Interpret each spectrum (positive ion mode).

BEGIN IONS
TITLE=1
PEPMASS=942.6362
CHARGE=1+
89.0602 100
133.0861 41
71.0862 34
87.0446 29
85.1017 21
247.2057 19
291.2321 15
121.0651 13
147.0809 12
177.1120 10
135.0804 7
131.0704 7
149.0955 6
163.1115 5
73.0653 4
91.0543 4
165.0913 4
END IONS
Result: [M+NH4]+ of C47H88O17; a weak lead is CCCCCCCCCc1ccc(OCCOCCOCCOCCOCCOCCOCCOCCOCCOCCOCCOCCOCCOCCOCCOCCO)cc1 or something close to it. Elutes at 10.1 min.
Peak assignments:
291.2321 C19H31O2+
247.2057 C17H27O+
177.1120 C8H17O4+
163.1115 C11H15O+
147.0809 C10H11O+
135.0804 C9H11O+
133.0861 C6H13O3+
131.0704 C6H11O3+
121.0651 C8H9O+
89.0602 C4H9O2+
87.0446 C4H7O2+
85.1017 C6H13+
73.0653 C4H9O+
71.0862 C5H11+
Chance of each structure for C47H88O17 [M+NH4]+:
CCCCCCCCCc1ccc(OCCOCCOCCOCCOCCOCCOCCOCCOCCOCCOCCOCCOCCOCCOCCOCCO)cc1: 0.37
CCCCCCC(C)(C)c1ccc(OCCOCCOCCOCCOCCOCCOCCOCCOCCOCCOCCOCCOCCOCCOCCOCCO)cc1: 0.07
CCCCCC(C)(CC)c1ccc(OCCOCCOCCOCCOCCOCCOCCOCCOCCOCCOCCOCCOCCOCCOCCOCCO)cc1: 0.06
CCCC(C)(CC(C)C)c1ccc(OCCOCCOCCOCCOCCOCCOCCOCCOCCOCCOCCOCCOCCOCCOCCOCCO)cc1: 0.06
other: 0.44

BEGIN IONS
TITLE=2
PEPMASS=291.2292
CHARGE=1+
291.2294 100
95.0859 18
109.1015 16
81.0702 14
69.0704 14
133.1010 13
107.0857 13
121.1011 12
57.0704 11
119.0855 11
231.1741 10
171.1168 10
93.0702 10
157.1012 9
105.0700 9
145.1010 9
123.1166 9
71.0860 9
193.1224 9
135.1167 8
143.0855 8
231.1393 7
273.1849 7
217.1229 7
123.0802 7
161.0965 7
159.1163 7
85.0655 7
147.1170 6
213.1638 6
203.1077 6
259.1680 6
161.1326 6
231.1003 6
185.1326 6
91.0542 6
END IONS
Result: Ion C17H32NaO2+, likely [M+Na]+ of C17H32O2; structure open. This ion alone may not settle the call. Elutes at 10.2 min.
Peak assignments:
291.2294 precursor
147.1170 C11H15+ loss of C6H17NaO2
135.1167 C10H15+ loss of C7H17NaO2
133.1010 C10H13+ loss of C7H19NaO2
123.1166 C9H15+ loss of C8H17NaO2
123.0802 C8H11O+ loss of C9H21NaO
121.1011 C9H13+ loss of C8H19NaO2
119.0855 C9H11+ loss of C8H21NaO2
109.1015 C8H13+ loss of C9H19NaO2
107.0857 C8H11+ loss of C9H21NaO2
105.0700 C8H9+ loss of C9H23NaO2
95.0859 C7H11+ loss of C10H21NaO2
93.0702 C7H9+ loss of C10H23NaO2
91.0542 C7H7+
85.0655 C5H9O+
81.0702 C6H9+
71.0860 C5H11+
69.0704 C5H9+
57.0704 C4H9+

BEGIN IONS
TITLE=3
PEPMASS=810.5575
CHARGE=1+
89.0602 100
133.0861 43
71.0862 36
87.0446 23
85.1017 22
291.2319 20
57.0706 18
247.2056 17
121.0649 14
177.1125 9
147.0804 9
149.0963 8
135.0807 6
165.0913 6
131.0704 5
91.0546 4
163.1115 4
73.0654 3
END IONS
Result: [M+NH4]+ of C41H76O14; a weak lead is CCCCCCCCCc1ccc(OCCOCCOCCOCCOCCOCCOCCOCCOCCOCCOCCOCCOCCO)cc1 or something close to it. Elutes at 10.2 min.
Peak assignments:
291.2319 C19H31O2+
247.2056 C17H27O+
177.1125 C8H17O4+
165.0913 C10H13O2+
149.0963 C10H13O+
147.0804 C10H11O+
135.0807 C9H11O+
133.0861 C6H13O3+
131.0704 C6H11O3+
121.0649 C8H9O+
89.0602 C4H9O2+
87.0446 C4H7O2+
85.1017 C6H13+
71.0862 C5H11+
57.0706 C4H9+
Chance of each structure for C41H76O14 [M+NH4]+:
CCCCCCCCCc1ccc(OCCOCCOCCOCCOCCOCCOCCOCCOCCOCCOCCOCCOCCO)cc1: 0.23
CCCCCCC(C)(C)c1ccc(OCCOCCOCCOCCOCCOCCOCCOCCOCCOCCOCCOCCOCCO)cc1: 0.05
CCC(C)CCC(CC)c1ccc(OCCOCCOCCOCCOCCOCCOCCOCCOCCOCCOCCOCCOCCO)cc1: 0.05
CCCCCC(C)(CC)c1ccc(OCCOCCOCCOCCOCCOCCOCCOCCOCCOCCOCCOCCOCCO)cc1: 0.03
other: 0.64

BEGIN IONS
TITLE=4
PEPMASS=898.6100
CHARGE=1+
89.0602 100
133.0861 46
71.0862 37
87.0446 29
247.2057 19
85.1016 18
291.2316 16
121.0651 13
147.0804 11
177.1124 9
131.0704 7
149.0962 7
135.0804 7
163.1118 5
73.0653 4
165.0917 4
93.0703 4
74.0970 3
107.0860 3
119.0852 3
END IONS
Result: [M+NH4]+ of C45H84O16; a weak lead is CCCCCCCCCc1ccc(OCCOCCOCCOCCOCCOCCOCCOCCOCCOCCOCCOCCOCCOCCOCCO)cc1 or something close to it. Elutes at 10.2 min.
Peak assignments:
247.2057 C17H27O+
177.1124 C8H17O4+
165.0917 C10H13O2+
163.1118 C11H15O+
149.0962 C10H13O+
147.0804 C10H11O+
135.0804 C9H11O+
133.0861 C6H13O3+
131.0704 C6H11O3+
121.0651 C8H9O+
89.0602 C4H9O2+
87.0446 C4H7O2+
85.1016 C6H13+
73.0653 C4H9O+
71.0862 C5H11+
Chance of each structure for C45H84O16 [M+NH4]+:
CCCCCCCCCc1ccc(OCCOCCOCCOCCOCCOCCOCCOCCOCCOCCOCCOCCOCCOCCOCCO)cc1: 0.39
CCC(C)CCC(CC)c1ccc(OCCOCCOCCOCCOCCOCCOCCOCCOCCOCCOCCOCCOCCOCCOCCO)cc1: 0.04
other: 0.57

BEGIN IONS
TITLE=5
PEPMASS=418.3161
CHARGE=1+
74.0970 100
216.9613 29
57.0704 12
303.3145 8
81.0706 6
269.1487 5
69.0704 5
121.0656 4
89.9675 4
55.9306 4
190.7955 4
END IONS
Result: Tentative composition C22H44NO6+. Elutes at 10.1 min.
Peak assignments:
121.0656 C8H9O+
81.0706 C6H9+
74.0970 C4H12N+
69.0704 C5H9+
57.0704 C4H9+

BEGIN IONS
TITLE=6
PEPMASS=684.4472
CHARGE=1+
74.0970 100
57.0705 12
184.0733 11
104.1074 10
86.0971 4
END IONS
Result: Tentative formulas, best first: C40H62NO8+ 0.81. Top candidate: [M+H]+ of C40H61NO8. Under C40H62NO8+: main product ions: 104.1074 C5H14NO+, 74.0970 C4H12N+, 57.0705 C4H9+. Elutes at 10.1 min.

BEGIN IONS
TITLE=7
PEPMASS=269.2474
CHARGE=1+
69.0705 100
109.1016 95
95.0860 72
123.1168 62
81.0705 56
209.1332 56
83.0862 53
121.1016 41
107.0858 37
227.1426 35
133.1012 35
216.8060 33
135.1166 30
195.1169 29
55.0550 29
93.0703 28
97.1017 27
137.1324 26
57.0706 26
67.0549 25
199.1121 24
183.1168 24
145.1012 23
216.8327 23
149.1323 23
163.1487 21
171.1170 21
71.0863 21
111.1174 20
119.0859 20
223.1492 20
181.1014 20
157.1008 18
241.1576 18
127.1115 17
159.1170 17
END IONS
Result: Ion C17H33O2+, likely [M+H]+ of C17H32O2; structure open. Elutes at 10.2 min.
Peak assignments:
137.1324 C10H17+ loss of C7H16O2
135.1166 C10H15+ loss of C7H18O2
133.1012 C10H13+ loss of C7H20O2
127.1115 C8H15O+ loss of C9H18O
123.1168 C9H15+ loss of C8H18O2
121.1016 C9H13+ loss of C8H20O2
119.0859 C9H11+ loss of C8H22O2
111.1174 C8H15+ loss of C9H18O2
109.1016 C8H13+ loss of C9H20O2
107.0858 C8H11+ loss of C9H22O2
97.1017 C7H13+ loss of C10H20O2
95.0860 C7H11+ loss of C10H22O2
93.0703 C7H9+ loss of C10H24O2
83.0862 C6H11+ loss of C11H22O2
81.0705 C6H9+ loss of C11H24O2
71.0863 C5H11+ loss of C12H22O2
69.0705 C5H9+
67.0549 C5H7+
57.0706 C4H9+
55.0550 C4H7+

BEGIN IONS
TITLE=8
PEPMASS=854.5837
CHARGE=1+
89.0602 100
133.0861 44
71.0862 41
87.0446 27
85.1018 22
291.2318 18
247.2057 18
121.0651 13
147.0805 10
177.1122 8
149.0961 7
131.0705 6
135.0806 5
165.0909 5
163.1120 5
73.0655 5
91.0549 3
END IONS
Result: [M+NH4]+ of C43H80O15; a weak lead is CCCCCCCCCc1ccc(OCCOCCOCCOCCOCCOCCOCCOCCOCCOCCOCCOCCOCCOCCO)cc1 or something close to it. Elutes at 10.2 min.
Peak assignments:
291.2318 C19H31O2+
247.2057 C17H27O+
177.1122 C8H17O4+
165.0909 C10H13O2+
163.1120 C11H15O+
149.0961 C10H13O+
147.0805 C10H11O+
135.0806 C9H11O+
133.0861 C6H13O3+
131.0705 C6H11O3+
121.0651 C8H9O+
89.0602 C4H9O2+
87.0446 C4H7O2+
85.1018 C6H13+
73.0655 C4H9O+
71.0862 C5H11+
Chance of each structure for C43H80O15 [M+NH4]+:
CCCCCCCCCc1ccc(OCCOCCOCCOCCOCCOCCOCCOCCOCCOCCOCCOCCOCCOCCO)cc1: 0.33
CCC(C)CCC(CC)c1ccc(OCCOCCOCCOCCOCCOCCOCCOCCOCCOCCOCCOCCOCCOCCO)cc1: 0.06
CCCCCCC(C)(C)c1ccc(OCCOCCOCCOCCOCCOCCOCCOCCOCCOCCOCCOCCOCCOCCO)cc1: 0.04
other: 0.57

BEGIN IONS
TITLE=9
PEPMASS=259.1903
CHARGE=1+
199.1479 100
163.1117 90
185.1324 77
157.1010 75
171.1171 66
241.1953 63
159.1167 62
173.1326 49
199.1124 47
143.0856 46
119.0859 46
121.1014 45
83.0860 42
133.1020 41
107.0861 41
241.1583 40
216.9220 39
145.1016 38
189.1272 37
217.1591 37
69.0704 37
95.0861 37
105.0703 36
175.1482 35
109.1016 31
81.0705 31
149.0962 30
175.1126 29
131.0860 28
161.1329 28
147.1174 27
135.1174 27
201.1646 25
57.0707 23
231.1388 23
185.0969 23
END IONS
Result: Ion C14H27O4+, likely [M+H]+ of C14H26O4; structure open. Elutes at 10.1 min.
Peak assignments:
189.1272 C13H17O+ loss of CH10O3
175.1482 C13H19+ loss of CH8O4
175.1126 C12H15O+ loss of C2H12O3
173.1326 C13H17+ loss of CH10O4
171.1171 C13H15+ loss of CH12O4
163.1117 C11H15O+ loss of C3H12O3
161.1329 C12H17+ loss of C2H10O4
159.1167 C12H15+ loss of C2H12O4
157.1010 C12H13+ loss of C2H14O4
147.1174 C11H15+ loss of C3H12O4
145.1016 C11H13+ loss of C3H14O4
143.0856 C11H11+ loss of C3H16O4
135.1174 C10H15+ loss of C4H12O4
133.1020 C10H13+ loss of C4H14O4
131.0860 C10H11+ loss of C4H16O4
121.1014 C9H13+ loss of C5H14O4
119.0859 C9H11+ loss of C5H16O4
109.1016 C8H13+ loss of C6H14O4
107.0861 C8H11+ loss of C6H16O4
105.0703 C8H9+ loss of C6H18O4
95.0861 C7H11+ loss of C7H16O4
83.0860 C6H11+ loss of C8H16O4
81.0705 C6H9+ loss of C8H18O4
69.0704 C5H9+ loss of C9H18O4
57.0707 C4H9+
Chance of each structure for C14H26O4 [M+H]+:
12-acetyloxydodecanoic acid, CC(=O)OCCCCCCCCCCCC(=O)O: 0.19
other: 0.81

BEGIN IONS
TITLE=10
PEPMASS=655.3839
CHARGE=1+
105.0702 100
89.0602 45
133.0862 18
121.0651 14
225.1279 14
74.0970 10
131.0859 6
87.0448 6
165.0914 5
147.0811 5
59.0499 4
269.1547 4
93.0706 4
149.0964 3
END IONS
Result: [M+K]+ of C33H60O10; a weak lead is Nonoxynol-9, CCCCCCCCCc1ccc(OCCOCCOCCOCCOCCOCCOCCOCCOCCO)cc1 or something close to it. This ion alone may not settle the call. Elutes at 10.1 min.
Peak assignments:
225.1279 C16H17O+
165.0914 C10H13O2+
147.0811 C10H11O+
133.0862 C6H13O3+
131.0859 C10H11+
121.0651 C8H9O+
105.0702 C8H9+
89.0602 C4H9O2+
87.0448 C4H7O2+
59.0499 C3H7O+

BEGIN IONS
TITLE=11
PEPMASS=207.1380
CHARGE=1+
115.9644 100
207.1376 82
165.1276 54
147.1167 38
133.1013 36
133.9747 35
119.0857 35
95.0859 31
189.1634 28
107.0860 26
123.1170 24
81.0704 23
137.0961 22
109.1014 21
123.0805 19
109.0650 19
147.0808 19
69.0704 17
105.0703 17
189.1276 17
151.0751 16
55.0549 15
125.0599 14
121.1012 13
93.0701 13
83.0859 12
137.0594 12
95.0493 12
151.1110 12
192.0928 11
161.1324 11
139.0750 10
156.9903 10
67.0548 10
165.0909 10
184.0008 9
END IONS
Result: Composition C13H19O2+; not identified further. Elutes at 10.2 min.
Peak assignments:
207.1376 precursor
189.1276 C13H17O+ loss of H2O
165.1276 C11H17O+ loss of C2H2O
165.0909 C10H13O2+ loss of C3H6
161.1324 C12H17+ loss of CH2O2
151.0751 C9H11O2+ loss of C4H8
147.1167 C11H15+ loss of C2H4O2
147.0808 C10H11O+ loss of C3H8O
139.0750 C8H11O2+ loss of C5H8
137.0961 C9H13O+ loss of C4H6O
137.0594 C8H9O2+ loss of C5H10
133.1013 C10H13+ loss of C3H6O2
125.0599 C7H9O2+ loss of C6H10
123.1170 C9H15+ loss of C4H4O2
123.0805 C8H11O+ loss of C5H8O
121.1012 C9H13+ loss of C4H6O2
119.0857 C9H11+ loss of C4H8O2
109.1014 C8H13+ loss of C5H6O2
109.0650 C7H9O+ loss of C6H10O
107.0860 C8H11+ loss of C5H8O2
105.0703 C8H9+ loss of C5H10O2
95.0859 C7H11+ loss of C6H8O2
95.0493 C6H7O+ loss of C7H12O
93.0701 C7H9+ loss of C6H10O2
83.0859 C6H11+ loss of C7H8O2
81.0704 C6H9+ loss of C7H10O2
69.0704 C5H9+ loss of C8H10O2
67.0548 C5H7+ loss of C8H12O2
55.0549 C4H7+ loss of C9H12O2

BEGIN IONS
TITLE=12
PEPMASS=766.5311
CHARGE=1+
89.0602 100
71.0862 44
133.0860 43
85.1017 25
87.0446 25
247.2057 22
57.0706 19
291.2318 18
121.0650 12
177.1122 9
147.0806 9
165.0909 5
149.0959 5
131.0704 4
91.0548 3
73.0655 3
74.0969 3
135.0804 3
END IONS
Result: [M+NH4]+ of C39H72O13; a weak lead is CCCCCCCCCc1ccc(OCCOCCOCCOCCOCCOCCOCCOCCOCCOCCOCCOCCO)cc1 or something close to it. Elutes at 10.2 min.
Peak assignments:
291.2318 C19H31O2+
247.2057 C17H27O+
177.1122 C8H17O4+
165.0909 C10H13O2+
149.0959 C10H13O+
147.0806 C10H11O+
133.0860 C6H13O3+
131.0704 C6H11O3+
121.0650 C8H9O+
89.0602 C4H9O2+
87.0446 C4H7O2+
85.1017 C6H13+
71.0862 C5H11+
57.0706 C4H9+
Chance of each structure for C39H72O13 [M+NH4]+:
CCCCCCCCCc1ccc(OCCOCCOCCOCCOCCOCCOCCOCCOCCOCCOCCOCCO)cc1: 0.33
CCCCCCC(C)(C)c1ccc(OCCOCCOCCOCCOCCOCCOCCOCCOCCOCCOCCOCCO)cc1: 0.04
other: 0.63

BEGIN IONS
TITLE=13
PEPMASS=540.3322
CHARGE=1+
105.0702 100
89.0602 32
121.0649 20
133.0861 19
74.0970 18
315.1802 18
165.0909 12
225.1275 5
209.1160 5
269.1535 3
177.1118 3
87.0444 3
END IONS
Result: Low-mass fragments fit 133.0861 C6H13O3+, 121.0649 C8H9O+, 105.0702 C8H9+, 89.0602 C4H9O2+, 74.0970 C4H12N+. Often a marker: 133.0861 (polyethylene glycol unit), 89.0602 (polyethylene glycol unit); isomers are possible. Elutes at 10.2 min.

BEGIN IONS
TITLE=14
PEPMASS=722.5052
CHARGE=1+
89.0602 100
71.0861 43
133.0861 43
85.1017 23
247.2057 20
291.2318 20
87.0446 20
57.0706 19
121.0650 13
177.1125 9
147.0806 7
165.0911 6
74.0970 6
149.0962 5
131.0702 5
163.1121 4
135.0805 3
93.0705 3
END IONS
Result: [M+NH4]+ of C37H68O12; a weak lead is CCCCCCCCCc1ccc(OCCOCCOCCOCCOCCOCCOCCOCCOCCOCCOCCO)cc1 or something close to it. Elutes at 10.2 min.
Peak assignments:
291.2318 C19H31O2+
247.2057 C17H27O+
177.1125 C8H17O4+
165.0911 C10H13O2+
149.0962 C10H13O+
147.0806 C10H11O+
133.0861 C6H13O3+
131.0702 C6H11O3+
121.0650 C8H9O+
89.0602 C4H9O2+
87.0446 C4H7O2+
85.1017 C6H13+
71.0861 C5H11+
57.0706 C4H9+
Chance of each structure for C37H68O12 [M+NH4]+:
CCCCCCCCCc1ccc(OCCOCCOCCOCCOCCOCCOCCOCCOCCOCCOCCO)cc1: 0.37
CCCCCCC(C)(C)c1ccc(OCCOCCOCCOCCOCCOCCOCCOCCOCCOCCOCCO)cc1: 0.11
CCC(C)CCC(CC)c1ccc(OCCOCCOCCOCCOCCOCCOCCOCCOCCOCCOCCO)cc1: 0.06
other: 0.46

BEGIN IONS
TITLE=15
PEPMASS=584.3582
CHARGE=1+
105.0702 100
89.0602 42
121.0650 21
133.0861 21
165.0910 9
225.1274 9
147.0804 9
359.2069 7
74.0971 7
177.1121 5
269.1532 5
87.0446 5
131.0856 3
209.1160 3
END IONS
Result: Low-mass fragments fit 147.0804 C10H11O+, 133.0861 C6H13O3+, 121.0650 C8H9O+, 105.0702 C8H9+, 89.0602 C4H9O2+, 74.0971 C4H12N+. Often a marker: 133.0861 (polyethylene glycol unit), 89.0602 (polyethylene glycol unit); isomers are possible. Elutes at 10.1 min.

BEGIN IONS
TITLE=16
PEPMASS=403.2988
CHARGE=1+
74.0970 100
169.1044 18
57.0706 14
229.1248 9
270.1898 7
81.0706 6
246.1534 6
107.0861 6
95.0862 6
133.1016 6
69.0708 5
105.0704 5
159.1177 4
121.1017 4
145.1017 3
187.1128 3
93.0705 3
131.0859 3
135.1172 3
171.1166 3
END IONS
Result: Low-mass fragments fit 133.1016 C10H13+, 107.0861 C8H11+, 95.0862 C7H11+, 81.0706 C6H9+, 74.0970 C4H12N+. Tentative formulas, best first: C21H43N2O3S+ 0.13. Elutes at 10.2 min.

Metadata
Source given for the study: environmental samples
Acquired on: Q Exactive HF
Preparation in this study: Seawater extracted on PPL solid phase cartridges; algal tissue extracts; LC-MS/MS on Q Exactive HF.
Setting: kelp forest site 2
Water position: Mid_water
Material: seawater dissolved organic matter
Extract: PPL solid phase extraction
Title: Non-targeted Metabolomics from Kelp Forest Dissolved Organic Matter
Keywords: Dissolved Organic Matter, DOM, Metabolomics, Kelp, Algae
